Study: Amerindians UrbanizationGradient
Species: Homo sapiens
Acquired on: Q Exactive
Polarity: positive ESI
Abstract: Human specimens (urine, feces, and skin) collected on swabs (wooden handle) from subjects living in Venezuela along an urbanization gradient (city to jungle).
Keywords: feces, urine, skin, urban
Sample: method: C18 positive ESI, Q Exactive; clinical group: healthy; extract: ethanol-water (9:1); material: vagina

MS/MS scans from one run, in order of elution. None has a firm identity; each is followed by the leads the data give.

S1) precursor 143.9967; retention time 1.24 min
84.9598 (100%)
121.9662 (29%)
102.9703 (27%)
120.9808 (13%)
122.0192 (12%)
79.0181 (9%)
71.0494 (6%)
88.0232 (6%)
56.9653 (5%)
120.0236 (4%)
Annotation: Likely inorganic or metal-containing ion. Estimated probability 0.80.

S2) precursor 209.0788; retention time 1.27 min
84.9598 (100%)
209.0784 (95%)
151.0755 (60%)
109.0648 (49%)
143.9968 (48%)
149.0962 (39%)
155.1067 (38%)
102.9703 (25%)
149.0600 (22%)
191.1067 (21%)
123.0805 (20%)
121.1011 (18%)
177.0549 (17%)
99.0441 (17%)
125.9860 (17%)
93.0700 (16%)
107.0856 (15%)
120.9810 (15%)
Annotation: Tentative composition C9H14NaO4+. Another ion of the same compound would help confirm this.

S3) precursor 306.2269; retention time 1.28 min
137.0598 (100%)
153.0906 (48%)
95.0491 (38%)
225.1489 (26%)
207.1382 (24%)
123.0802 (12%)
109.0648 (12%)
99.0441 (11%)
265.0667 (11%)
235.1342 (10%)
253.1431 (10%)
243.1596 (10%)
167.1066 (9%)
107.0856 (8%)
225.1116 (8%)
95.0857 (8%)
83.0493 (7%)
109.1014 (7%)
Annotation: Tentative composition C15H32NO5+. A better scan would help confirm this. Estimated probability 0.76.

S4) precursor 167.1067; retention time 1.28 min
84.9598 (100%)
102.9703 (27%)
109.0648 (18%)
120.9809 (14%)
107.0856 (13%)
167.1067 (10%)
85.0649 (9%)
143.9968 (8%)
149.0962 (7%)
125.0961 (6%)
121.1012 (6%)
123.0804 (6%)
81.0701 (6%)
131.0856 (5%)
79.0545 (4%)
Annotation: Neutral losses: C2H4O2 to 107.0856. C10H15O2+; most likely C10H14O2 as [M+H]+. No structure assigned. Much of the strong signal is not assigned to this ion.

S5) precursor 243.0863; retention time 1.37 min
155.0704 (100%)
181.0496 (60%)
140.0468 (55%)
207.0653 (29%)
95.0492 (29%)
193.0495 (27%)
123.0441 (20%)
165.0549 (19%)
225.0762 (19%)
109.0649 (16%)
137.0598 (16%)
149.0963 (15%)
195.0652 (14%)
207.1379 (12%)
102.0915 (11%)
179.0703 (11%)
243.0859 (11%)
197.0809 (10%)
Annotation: Neutral losses: H2O to 225.0762, 2 H2O to 207.0653, CH2O2 to 197.0809, CH2O2 + H2O to 179.0703. Fragment formulas: 207.0653 C11H11O4+, 181.0496 C9H9O4+, 155.0704 C8H11O3+, 95.0492 C6H7O+. Tentatively 2,3-dihydroxy-1-(4-hydroxy-3,5-dimethoxyphenyl)propan-1-one, COc1cc(C(=O)C(O)CO)cc(OC)c1O (C11H14O6, [M+H]+). Estimated probability 0.60.
Candidates for C11H14O6 [M+H]+, with the chance of each: 60% 2,3-dihydroxy-1-(4-hydroxy-3,5-dimethoxyphenyl)propan-1-one, COc1cc(C(=O)C(O)CO)cc(OC)c1O | 3% methyl 2-hydroxy-2-(4-hydroxy-3,5-dimethoxyphenyl)acetate, COC(=O)C(O)c1cc(OC)c(O)c(OC)c1 | 37% other

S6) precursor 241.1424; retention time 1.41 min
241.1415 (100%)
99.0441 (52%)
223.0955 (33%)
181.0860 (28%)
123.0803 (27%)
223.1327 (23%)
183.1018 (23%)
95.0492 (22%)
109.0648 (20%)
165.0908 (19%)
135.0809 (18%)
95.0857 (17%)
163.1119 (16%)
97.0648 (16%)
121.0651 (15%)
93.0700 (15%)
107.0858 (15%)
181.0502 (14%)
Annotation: Neutral losses: H2O to 223.1327, C6H10O4 to 95.0857. By mass alone: 121.0651 C8H9O+, 95.0857 C7H11+, 93.0700 C7H9+. No confident formula. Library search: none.

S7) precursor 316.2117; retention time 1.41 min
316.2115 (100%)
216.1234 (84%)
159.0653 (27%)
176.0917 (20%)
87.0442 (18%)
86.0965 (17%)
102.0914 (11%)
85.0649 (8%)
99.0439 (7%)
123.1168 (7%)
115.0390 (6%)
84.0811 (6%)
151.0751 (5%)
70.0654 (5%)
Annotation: Peaks explained: 216.1234 C10H18NO4+, 176.0917 C7H14NO4+, 159.0653 C7H11O4+, 102.0914 C5H12NO+, 87.0442 C4H7O2+, 86.0965 C5H12N+. Tentatively COC(=O)CCC(=O)OCCN1C(C)(C)CC(O)CC1(C)C (C16H29NO5, [M+H]+). Estimated probability 0.62.
Candidates for C16H29NO5 [M+H]+, with the chance of each: 62% COC(=O)CCC(=O)OCCN1C(C)(C)CC(O)CC1(C)C | 6% C=C(CC(=O)OC)OOCCN1C(C)(C)CC(O)CC1(C)C | 3% COC(=O)CCC(=O)OCCN1C(C)(C)CCC(O)C1(C)C | 29% other

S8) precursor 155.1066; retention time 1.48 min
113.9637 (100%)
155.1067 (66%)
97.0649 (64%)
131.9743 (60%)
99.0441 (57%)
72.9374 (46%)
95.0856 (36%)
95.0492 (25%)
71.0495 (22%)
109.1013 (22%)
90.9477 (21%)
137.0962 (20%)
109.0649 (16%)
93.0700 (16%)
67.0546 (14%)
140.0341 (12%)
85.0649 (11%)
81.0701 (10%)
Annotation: Neutral losses: H2O to 137.0962, CH2O2 to 109.1013, C4H8 to 99.0441, C2H4O2 to 95.0856. Assigned ions: 99.0441 C5H7O2+, 97.0649 C6H9O+, 95.0856 C7H11+. Composition C9H15O2+; not identified further. May be an in-source fragment. Estimated probability 1.00.

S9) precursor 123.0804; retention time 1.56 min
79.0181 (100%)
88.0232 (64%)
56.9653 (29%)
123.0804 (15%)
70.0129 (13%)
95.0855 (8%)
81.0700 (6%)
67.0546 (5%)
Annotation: Fragments: 95.0855 C7H11+, 81.0700 C6H9+, 79.0181 C5H3O+. C8H11O+; most likely C8H10O as [M+H]+. No structure assigned.

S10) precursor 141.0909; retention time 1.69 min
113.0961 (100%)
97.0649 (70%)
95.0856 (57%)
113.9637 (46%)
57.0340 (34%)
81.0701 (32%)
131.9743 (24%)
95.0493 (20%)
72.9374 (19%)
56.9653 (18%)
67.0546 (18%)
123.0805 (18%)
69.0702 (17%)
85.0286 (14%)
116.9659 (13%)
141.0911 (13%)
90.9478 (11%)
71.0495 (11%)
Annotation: Neutral losses: CO to 113.0961, CH2O2 to 95.0856, C2H6O to 95.0493, C2H4O2 to 81.0701. Main product ions: 113.0961 C7H13O+, 97.0649 C6H9O+, 95.0856 C7H11+, 95.0493 C6H7O+, 81.0701 C6H9+, 57.0340 C3H5O+. C8H13O2+; most likely C8H12O2 as [M+H]+. No structure assigned. Estimated probability 0.75.

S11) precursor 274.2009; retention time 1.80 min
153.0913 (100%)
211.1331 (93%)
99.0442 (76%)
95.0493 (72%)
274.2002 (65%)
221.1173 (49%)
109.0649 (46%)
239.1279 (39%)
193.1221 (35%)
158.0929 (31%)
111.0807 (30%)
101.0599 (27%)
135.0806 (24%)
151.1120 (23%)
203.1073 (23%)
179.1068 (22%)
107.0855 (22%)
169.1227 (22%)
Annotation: Fragments: 211.1331 C12H19O3+, 109.0649 C7H9O+, 99.0442 C5H7O2+, 95.0493 C6H7O+. Tentative composition C14H28NO4+. Estimated probability 0.69.

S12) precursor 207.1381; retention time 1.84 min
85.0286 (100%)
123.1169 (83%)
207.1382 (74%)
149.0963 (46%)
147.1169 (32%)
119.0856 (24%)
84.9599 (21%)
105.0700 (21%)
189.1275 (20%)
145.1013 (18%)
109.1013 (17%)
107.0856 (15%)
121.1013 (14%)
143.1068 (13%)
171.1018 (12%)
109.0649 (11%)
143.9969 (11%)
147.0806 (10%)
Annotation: Neutral losses: H2O to 189.1275, C2H4O2 to 147.1169. Fragment formulas: 147.1169 C11H15+, 123.1169 C9H15+, 85.0286 C4H5O2+. C13H19O2+; most likely C13H18O2 as [M+H]+. No structure assigned. Estimated probability 0.87.

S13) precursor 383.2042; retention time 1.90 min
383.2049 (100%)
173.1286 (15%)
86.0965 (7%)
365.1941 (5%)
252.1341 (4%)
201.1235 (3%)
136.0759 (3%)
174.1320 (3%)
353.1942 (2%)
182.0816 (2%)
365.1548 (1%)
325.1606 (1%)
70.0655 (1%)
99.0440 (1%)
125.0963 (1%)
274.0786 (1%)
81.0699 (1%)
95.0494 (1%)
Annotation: Neutral losses: H2O to 365.1941, CH2O to 353.1942. By mass alone: 136.0759 C8H10NO+, 86.0965 C5H12N+, 70.0655 C4H8N+. Often a marker: 136.0759 (tyrosine immonium), 86.0965 (leucine or isoleucine immonium); isomers are possible. No confident formula. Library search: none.

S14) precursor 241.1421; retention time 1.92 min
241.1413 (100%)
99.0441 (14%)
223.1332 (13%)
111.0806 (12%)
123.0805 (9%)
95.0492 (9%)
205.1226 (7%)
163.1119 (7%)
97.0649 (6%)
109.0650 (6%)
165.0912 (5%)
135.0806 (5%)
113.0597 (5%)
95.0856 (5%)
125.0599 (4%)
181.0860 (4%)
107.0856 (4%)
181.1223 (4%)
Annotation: Neutral losses: C2H4O2 to 181.1223. Ranked ion formulas (unconfirmed): C13H21O4+ (score 0.90, explains 100%). Top candidate: [M+H]+ of C13H20O4. If C13H21O4+: assigned ions: 223.1332 C13H19O3+, 111.0806 C7H11O+, 99.0441 C5H7O2+. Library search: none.

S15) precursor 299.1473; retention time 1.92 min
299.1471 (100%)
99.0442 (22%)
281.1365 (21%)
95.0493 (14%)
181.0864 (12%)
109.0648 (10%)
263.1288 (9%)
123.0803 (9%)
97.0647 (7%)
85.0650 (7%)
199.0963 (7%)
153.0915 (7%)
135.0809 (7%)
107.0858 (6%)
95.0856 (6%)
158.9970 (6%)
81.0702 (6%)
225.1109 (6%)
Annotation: Neutral losses: H2O to 281.1365. By mass alone: 99.0442 C5H7O2+, 95.0493 C6H7O+, 85.0650 C5H9O+. No confident formula. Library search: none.

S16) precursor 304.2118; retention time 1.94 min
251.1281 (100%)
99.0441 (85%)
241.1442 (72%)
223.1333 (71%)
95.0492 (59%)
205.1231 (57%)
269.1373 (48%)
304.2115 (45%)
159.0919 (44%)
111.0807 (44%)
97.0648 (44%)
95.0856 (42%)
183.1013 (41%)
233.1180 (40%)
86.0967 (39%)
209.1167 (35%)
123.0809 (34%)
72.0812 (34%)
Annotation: Tentative composition C15H30NO5+. Class: Fatty Acyls. A better scan would help confirm this. Estimated probability 0.88.

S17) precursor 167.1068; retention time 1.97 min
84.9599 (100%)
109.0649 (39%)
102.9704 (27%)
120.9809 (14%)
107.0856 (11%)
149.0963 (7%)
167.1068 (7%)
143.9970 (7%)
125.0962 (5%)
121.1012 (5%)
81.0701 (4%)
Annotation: Neutral losses: C2H4O2 to 107.0856. Fragments: 109.0649 C7H9O+, 107.0856 C8H11+, 81.0701 C6H9+. C10H15O2+; most likely C10H14O2 as [M+H]+. No structure assigned. Much of the strong signal is not assigned to this ion.

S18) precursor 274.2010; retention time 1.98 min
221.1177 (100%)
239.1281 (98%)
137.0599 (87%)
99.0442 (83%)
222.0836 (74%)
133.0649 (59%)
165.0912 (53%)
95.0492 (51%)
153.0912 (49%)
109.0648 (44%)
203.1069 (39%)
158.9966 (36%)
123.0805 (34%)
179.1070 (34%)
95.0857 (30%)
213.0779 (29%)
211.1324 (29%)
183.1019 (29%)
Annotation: Main product ions: 137.0599 C8H9O2+, 133.0649 C9H9O+, 99.0442 C5H7O2+, 95.0492 C6H7O+. Composition C14H28NO4+; not identified further. Estimated probability 0.97.

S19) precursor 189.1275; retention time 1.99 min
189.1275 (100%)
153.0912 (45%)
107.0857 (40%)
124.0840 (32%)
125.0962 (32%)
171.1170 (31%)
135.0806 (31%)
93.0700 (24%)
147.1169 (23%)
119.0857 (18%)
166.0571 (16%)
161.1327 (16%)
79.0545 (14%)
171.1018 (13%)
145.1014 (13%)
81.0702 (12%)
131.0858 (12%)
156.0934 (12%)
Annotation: Neutral losses: H2O to 171.1170, CO to 161.1327, C2H2O to 147.1169. Peaks explained: 171.1170 C13H15+, 107.0857 C8H11+, 93.0700 C7H9+. Composition C13H17O+; not identified further. Estimated probability 1.00.

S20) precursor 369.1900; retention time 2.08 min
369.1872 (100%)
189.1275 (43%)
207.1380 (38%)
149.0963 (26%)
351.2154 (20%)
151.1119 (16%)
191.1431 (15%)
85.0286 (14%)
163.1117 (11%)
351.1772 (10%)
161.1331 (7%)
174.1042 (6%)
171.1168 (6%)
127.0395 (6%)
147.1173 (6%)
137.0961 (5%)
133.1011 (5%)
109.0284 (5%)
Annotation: Neutral losses: C6H10O5 to 207.1380, C6H12O6 to 189.1275. Composition C19H29O7+; not identified further. A better scan would help confirm this. Estimated probability 0.95.

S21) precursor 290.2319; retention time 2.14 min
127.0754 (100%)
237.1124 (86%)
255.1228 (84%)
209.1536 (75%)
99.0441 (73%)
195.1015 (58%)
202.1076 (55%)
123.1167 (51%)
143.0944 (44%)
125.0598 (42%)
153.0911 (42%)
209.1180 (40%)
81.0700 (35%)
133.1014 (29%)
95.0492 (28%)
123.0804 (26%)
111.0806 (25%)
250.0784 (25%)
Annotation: Tentative composition C15H32NO4+. Estimated probability 0.61.

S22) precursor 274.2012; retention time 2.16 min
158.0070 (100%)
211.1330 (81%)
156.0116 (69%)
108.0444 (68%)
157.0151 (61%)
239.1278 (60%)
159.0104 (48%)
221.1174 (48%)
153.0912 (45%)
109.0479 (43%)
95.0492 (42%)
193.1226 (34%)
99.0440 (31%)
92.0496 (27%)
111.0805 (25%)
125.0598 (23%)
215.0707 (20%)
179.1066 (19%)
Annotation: Tentative composition C14H28NO4+. A better scan would help confirm this. Much of the strong signal is not assigned to this ion.

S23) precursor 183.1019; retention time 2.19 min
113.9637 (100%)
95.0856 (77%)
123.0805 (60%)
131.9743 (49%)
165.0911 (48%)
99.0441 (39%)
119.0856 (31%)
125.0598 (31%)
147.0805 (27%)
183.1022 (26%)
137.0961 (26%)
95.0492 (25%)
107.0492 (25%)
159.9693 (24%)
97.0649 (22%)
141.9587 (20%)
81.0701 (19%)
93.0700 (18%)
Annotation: Neutral losses: H2O to 165.0911, 2 H2O to 147.0805, CH2O2 to 137.0961, CH2O2 + H2O to 119.0856. Composition C10H15O3+; not identified further. Estimated probability 0.99.

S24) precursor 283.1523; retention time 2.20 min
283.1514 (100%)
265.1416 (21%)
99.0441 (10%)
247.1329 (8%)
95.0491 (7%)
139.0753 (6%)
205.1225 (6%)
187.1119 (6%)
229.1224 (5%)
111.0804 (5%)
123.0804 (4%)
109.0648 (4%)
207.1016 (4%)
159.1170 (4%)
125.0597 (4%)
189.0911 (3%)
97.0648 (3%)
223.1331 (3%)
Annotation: Neutral losses: H2O to 265.1416. By mass alone: 159.1170 C12H15+. No confident formula. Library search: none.

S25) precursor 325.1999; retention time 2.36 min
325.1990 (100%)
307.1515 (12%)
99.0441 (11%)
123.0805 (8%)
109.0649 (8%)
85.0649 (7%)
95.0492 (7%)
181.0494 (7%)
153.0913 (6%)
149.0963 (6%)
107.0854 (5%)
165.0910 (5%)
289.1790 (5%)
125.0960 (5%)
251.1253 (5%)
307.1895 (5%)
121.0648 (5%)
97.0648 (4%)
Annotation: Neutral losses: H2O to 307.1895, 2 H2O to 289.1790. By mass alone: 107.0854 C8H11+, 85.0649 C5H9O+. No confident formula. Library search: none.
